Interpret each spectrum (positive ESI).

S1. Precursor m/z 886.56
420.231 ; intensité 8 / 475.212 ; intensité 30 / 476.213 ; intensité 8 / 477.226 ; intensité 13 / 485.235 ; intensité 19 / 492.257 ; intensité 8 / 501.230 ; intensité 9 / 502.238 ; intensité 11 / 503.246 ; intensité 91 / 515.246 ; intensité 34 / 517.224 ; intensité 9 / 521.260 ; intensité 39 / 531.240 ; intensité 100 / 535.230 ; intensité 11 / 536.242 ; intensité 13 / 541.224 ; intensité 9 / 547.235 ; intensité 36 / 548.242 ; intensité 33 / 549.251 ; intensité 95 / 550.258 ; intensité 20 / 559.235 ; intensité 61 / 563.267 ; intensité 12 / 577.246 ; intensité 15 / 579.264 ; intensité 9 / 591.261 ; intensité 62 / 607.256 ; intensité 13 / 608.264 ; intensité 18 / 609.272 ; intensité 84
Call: Best ion formula, uncertain: C55H73N4O6+. The selected precursor is its M+1 isotope peak. Retention time: 601 s.

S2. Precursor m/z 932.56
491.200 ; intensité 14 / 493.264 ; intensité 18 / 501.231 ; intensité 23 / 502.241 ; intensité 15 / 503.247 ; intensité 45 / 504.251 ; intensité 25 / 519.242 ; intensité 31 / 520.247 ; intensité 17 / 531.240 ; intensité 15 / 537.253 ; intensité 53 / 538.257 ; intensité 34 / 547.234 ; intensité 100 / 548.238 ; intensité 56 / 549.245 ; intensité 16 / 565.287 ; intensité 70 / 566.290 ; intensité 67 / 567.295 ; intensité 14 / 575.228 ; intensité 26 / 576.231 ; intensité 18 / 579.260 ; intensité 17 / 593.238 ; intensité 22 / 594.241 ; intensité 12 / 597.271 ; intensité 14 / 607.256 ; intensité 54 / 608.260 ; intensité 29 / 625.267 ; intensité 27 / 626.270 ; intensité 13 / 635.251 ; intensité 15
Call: Not annotated. Retention time: 597 s.

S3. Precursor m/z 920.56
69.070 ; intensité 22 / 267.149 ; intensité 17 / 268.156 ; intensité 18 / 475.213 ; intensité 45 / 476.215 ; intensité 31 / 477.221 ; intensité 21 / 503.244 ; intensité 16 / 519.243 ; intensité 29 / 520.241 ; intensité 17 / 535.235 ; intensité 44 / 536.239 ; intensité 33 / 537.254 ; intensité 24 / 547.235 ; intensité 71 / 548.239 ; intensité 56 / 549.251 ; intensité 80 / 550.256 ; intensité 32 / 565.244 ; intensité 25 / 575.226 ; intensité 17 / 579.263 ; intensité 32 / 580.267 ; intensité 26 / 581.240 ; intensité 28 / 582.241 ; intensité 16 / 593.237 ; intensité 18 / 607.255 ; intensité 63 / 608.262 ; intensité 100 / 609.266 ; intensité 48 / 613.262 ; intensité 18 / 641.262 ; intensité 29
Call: Likely formula C55H74N4O8 ([M+H]+, ion C55H75N4O8+). The selected precursor is its M+1 isotope peak. Retention time: 603 s.

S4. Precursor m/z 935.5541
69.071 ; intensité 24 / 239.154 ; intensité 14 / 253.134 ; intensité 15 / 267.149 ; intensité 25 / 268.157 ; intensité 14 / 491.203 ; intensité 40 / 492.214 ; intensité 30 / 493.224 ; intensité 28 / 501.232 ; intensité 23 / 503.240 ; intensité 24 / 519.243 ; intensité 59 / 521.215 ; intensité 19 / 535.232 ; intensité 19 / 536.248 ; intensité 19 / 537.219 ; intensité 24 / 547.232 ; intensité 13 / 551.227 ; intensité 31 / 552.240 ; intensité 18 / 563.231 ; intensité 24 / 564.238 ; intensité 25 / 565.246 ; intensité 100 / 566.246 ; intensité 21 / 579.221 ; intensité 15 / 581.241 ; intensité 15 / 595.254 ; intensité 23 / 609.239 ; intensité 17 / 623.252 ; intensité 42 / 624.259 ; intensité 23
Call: Low-mass fragments fit 69.071 C5H9+. Retention time: 600 s.

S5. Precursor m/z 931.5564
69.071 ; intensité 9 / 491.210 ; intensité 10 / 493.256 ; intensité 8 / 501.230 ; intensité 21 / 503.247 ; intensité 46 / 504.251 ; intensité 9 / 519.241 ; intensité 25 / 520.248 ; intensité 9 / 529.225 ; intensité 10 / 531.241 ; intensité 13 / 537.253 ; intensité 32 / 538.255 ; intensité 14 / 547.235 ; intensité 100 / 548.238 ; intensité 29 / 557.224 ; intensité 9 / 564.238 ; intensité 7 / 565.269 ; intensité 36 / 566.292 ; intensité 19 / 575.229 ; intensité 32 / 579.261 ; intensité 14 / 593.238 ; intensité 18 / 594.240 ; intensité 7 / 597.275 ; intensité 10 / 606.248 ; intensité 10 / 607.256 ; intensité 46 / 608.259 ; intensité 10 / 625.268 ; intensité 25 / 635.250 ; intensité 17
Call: Low-mass fragments fit 69.071 C5H9+. Retention time: 595 s.

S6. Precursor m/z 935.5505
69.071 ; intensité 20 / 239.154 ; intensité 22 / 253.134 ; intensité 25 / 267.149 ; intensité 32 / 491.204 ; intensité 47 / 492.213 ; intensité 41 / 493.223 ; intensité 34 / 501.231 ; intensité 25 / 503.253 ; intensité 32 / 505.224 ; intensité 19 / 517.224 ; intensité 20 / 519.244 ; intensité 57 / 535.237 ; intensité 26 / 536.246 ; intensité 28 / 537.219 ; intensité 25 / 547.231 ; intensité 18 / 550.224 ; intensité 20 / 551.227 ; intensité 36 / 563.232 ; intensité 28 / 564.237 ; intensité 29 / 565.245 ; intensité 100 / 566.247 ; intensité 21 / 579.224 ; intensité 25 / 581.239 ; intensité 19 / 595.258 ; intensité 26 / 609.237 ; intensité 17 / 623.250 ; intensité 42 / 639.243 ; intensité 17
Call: Low-mass fragments fit 69.071 C5H9+. Retention time: 597 s.

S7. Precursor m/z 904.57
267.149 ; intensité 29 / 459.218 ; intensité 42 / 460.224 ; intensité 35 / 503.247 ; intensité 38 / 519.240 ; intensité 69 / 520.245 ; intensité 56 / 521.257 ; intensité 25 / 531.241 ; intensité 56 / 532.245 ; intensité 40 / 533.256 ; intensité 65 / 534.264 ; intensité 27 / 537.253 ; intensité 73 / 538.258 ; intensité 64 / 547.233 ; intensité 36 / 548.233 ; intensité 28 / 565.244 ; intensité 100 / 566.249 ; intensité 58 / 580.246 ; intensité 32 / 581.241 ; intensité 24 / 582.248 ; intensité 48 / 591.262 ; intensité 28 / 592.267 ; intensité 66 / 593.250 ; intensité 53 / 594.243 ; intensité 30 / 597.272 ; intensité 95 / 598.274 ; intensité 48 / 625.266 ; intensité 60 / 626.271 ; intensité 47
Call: Best ion formula, uncertain: C55H75N4O7+. The selected precursor is its M+1 isotope peak. Retention time: 597 s.

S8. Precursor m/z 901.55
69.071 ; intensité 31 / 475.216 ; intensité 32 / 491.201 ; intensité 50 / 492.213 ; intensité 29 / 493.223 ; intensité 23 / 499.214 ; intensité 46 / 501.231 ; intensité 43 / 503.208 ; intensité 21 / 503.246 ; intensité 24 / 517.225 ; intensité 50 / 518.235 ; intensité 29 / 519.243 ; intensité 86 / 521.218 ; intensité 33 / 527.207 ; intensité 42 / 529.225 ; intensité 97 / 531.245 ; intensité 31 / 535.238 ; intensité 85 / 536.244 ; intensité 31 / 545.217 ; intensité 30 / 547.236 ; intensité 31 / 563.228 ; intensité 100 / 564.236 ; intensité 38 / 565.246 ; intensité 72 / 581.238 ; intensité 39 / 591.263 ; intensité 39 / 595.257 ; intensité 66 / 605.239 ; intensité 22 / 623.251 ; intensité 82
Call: Low-mass fragments fit 69.071 C5H9+. Retention time: 595 s.

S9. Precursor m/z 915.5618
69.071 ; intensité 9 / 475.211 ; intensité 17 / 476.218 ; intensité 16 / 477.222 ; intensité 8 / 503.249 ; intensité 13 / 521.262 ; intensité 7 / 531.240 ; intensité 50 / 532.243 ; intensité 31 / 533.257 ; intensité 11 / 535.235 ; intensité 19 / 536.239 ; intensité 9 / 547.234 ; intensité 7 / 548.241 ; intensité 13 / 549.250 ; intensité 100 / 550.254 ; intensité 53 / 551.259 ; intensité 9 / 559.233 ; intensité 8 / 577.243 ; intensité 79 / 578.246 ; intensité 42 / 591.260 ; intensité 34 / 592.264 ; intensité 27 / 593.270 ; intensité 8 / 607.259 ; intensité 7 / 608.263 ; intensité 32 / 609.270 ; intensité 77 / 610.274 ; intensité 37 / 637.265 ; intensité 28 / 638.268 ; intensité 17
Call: Low-mass fragments fit 69.071 C5H9+. Retention time: 603 s.

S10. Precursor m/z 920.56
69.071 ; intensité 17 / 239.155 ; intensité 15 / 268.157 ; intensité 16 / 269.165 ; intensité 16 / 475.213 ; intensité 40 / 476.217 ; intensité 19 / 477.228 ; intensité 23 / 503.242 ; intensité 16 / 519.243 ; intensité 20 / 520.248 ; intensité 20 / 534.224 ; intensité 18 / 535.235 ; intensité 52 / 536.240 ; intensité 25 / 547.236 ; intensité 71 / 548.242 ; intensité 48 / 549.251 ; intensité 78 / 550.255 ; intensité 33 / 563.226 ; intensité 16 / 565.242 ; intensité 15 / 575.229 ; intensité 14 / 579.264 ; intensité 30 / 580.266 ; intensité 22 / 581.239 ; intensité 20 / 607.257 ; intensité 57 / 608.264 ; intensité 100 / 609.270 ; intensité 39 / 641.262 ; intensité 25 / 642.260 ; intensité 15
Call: Likely formula C55H74N4O8 ([M+H]+, ion C55H75N4O8+). The selected precursor is its M+1 isotope peak. Retention time: 600 s.

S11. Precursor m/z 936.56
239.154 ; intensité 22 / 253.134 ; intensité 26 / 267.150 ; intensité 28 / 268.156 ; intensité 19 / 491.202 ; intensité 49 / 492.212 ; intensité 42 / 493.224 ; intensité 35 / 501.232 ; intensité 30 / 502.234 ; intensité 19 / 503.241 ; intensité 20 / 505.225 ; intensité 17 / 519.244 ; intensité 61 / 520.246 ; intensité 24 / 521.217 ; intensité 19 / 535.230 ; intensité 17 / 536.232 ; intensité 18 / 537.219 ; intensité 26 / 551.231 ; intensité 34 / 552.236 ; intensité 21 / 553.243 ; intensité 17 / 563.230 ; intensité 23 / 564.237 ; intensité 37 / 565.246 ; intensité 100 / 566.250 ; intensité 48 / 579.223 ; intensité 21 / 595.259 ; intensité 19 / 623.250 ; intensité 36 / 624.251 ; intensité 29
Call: Best ion formula, uncertain: C55H75N4O9+. The selected precursor is its M+1 isotope peak. Retention time: 598 s.

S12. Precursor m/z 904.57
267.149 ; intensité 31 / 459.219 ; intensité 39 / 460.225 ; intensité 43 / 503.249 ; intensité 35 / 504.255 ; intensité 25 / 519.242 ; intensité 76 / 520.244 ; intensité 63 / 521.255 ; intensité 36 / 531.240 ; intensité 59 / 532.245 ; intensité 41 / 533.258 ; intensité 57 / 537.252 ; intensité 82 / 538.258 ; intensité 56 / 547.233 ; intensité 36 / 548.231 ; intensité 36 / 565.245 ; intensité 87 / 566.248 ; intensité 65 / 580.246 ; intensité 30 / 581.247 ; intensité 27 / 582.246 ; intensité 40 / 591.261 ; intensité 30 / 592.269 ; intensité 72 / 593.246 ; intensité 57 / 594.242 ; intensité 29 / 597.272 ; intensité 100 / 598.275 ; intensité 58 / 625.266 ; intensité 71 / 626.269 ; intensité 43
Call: Best ion formula, uncertain: C55H75N4O7+. Class: Tetrapyrroles and derivatives. The selected precursor is its M+1 isotope peak. Retention time: 594 s.

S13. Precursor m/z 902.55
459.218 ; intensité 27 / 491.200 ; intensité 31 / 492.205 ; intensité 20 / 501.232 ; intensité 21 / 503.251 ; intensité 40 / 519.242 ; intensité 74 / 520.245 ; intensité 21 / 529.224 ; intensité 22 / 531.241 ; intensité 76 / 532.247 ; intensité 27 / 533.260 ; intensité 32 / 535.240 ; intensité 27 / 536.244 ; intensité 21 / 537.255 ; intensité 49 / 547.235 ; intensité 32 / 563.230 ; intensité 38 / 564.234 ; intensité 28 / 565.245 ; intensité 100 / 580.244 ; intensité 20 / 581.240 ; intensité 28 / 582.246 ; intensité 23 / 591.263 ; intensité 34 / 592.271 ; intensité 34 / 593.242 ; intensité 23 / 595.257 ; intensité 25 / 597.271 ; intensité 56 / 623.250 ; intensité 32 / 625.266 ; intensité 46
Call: Best ion formula, uncertain: C55H73N4O7+. The selected precursor is its M+1 isotope peak. Retention time: 597 s.

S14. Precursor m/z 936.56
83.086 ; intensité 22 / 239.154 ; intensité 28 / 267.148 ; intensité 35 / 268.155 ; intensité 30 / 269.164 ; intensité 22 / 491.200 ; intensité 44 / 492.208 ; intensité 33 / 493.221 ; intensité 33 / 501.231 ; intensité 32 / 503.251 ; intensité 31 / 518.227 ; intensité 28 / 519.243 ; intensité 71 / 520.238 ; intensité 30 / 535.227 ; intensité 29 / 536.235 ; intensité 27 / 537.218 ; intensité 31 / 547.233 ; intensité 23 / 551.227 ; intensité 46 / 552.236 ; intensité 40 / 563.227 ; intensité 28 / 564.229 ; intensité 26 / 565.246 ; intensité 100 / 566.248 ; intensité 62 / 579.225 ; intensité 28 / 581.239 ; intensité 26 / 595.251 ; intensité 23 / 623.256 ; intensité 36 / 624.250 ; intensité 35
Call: Best ion formula, uncertain: C55H75N4O9+. The selected precursor is its M+1 isotope peak. Retention time: 594 s.

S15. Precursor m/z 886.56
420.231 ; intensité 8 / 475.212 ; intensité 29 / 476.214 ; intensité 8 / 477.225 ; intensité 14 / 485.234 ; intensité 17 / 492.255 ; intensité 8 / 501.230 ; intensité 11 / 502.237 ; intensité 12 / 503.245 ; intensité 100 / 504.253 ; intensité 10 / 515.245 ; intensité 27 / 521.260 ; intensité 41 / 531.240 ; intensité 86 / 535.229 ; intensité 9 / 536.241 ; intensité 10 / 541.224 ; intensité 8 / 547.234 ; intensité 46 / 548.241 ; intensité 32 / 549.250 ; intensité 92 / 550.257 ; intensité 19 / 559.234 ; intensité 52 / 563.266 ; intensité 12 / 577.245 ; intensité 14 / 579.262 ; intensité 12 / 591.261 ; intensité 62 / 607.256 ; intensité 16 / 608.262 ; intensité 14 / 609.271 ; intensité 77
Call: Best ion formula, uncertain: C55H73N4O6+. The selected precursor is its M+1 isotope peak. Retention time: 594 s.

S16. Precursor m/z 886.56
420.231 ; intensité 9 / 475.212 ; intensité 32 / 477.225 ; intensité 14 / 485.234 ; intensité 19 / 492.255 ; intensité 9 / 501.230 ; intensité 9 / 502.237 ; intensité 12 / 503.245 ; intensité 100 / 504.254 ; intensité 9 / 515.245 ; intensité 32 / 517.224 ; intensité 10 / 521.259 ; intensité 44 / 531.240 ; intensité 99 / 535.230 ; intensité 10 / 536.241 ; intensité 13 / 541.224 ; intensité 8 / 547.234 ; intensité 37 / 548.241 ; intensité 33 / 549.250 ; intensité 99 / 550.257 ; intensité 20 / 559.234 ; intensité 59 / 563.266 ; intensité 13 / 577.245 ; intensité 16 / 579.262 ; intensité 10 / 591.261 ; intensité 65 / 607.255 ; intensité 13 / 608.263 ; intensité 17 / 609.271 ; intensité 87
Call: Best ion formula, uncertain: C55H73N4O6+. The selected precursor is its M+1 isotope peak. Retention time: 598 s.

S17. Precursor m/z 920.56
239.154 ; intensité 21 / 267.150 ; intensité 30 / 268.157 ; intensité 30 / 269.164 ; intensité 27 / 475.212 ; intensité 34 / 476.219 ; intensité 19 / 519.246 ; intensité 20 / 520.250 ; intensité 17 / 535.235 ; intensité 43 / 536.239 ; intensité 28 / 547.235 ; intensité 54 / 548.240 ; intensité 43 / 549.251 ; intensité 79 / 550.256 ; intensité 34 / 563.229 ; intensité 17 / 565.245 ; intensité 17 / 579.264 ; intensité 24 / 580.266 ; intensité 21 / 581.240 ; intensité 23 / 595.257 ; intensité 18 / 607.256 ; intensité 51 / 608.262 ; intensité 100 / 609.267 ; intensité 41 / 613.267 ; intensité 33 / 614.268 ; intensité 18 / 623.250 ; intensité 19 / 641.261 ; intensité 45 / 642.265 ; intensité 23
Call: Likely formula C55H74N4O8 ([M+H]+, ion C55H75N4O8+). The selected precursor is its M+1 isotope peak. Retention time: 596 s.

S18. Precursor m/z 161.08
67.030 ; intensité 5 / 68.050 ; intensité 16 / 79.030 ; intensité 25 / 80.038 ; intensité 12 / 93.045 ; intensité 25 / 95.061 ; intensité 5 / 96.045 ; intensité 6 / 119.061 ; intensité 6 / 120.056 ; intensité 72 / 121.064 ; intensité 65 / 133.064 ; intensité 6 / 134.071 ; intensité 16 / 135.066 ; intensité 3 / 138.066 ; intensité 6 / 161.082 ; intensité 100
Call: Low-mass fragments fit 96.045 C5H6NO+, 95.061 C5H7N2+, 93.045 C5H5N2+, 79.030 C4H3N2+, 68.050 C4H6N+, 67.030 C3H3N2+. Retention time: 594 s.

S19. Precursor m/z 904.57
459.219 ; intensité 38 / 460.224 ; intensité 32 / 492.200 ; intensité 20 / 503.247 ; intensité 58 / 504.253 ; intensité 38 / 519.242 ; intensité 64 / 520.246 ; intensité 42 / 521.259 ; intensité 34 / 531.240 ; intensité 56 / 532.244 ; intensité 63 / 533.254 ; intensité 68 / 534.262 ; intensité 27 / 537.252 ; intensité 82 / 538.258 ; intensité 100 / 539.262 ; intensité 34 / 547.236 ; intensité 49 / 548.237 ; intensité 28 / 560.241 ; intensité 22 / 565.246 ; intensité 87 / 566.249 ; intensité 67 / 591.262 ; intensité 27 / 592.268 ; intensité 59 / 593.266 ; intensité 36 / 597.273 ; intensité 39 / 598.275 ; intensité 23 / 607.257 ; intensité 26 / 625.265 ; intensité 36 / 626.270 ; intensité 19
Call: Best ion formula, uncertain: C55H75N4O7+. Class: Tetrapyrroles and derivatives. The selected precursor is its M+1 isotope peak. Retention time: 600 s.

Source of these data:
Species: Euphorbiaceae
Mass spectrometer: Q-Exactive Plus
Preparation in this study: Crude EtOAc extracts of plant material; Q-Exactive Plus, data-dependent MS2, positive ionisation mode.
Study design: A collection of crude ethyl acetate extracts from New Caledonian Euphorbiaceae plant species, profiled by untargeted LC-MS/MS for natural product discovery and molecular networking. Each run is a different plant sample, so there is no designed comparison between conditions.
Setting: New Caledonia
Extract: ethyl acetate
Method: Q-Exactive Plus, ddMS2, positive mode
Material: plant crude extract
Dataset: New Caledonian Euphorbiaceae part1
Keywords: euphorbiaceae, new-caledonia
